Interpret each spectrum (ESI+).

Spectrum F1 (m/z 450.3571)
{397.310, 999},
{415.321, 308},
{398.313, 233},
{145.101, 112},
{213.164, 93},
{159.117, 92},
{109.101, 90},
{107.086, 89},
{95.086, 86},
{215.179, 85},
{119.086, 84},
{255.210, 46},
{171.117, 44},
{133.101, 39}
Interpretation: Ion C27H48NO4+, likely [M+NH4]+ of C27H44O4; structure open. Likely class: Steroids and steroid derivatives. RT = 303 s.
Candidates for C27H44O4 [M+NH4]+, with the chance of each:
  3beta,7alpha-Dihydroxy-5-cholestenoate, CC(CCCC(C)C1CCC2C3C(O)C=C4CC(O)CCC4(C)C3CCC12C)C(=O)O, p=0.17
  CC(CCCC(C)C1CCC2C3=CCC4CC(O)CCC4(C)C3CC(O)C21C)C(=O)O (in silico), p=0.03
  not listed, p=0.80
Annotated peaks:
  95.086: C7H11+
  107.086: C8H11+
  109.101: C8H13+
  119.086: C9H11+
  145.101: C11H13+
  159.117: C12H15+
  171.117: C13H15+
  213.164: C16H21+
  215.179: C16H23+
  397.310: C27H41O2+ (2 H2O + NH3 lost)
  415.321: C27H43O3+ (H2O + NH3 lost)

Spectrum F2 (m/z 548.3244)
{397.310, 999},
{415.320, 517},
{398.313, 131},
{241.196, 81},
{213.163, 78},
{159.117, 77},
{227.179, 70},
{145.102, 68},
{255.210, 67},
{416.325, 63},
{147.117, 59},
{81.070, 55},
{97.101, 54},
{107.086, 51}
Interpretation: Ion C27H50NO8S+, likely [M+NH4]+ of C27H46O8S; structure open. RT = 302 s

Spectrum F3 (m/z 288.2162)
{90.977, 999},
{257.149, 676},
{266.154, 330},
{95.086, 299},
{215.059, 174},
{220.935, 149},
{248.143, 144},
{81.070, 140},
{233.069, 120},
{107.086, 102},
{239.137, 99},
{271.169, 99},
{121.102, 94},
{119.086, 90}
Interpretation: Ion formula probably C15H30NO4+. The call may need more than this one scan. Much of the strong signal is not assigned to this ion. RT = 301 s

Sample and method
Sample origin: Mus musculus
Mass spectrometer: Q Exactive
Preparation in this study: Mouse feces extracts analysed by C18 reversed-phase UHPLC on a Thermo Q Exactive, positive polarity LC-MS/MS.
Sample: material: feces; medium: normal chow diet; genotype: Fpr1 knockout
Data set: SEED - Fpr1
Keywords: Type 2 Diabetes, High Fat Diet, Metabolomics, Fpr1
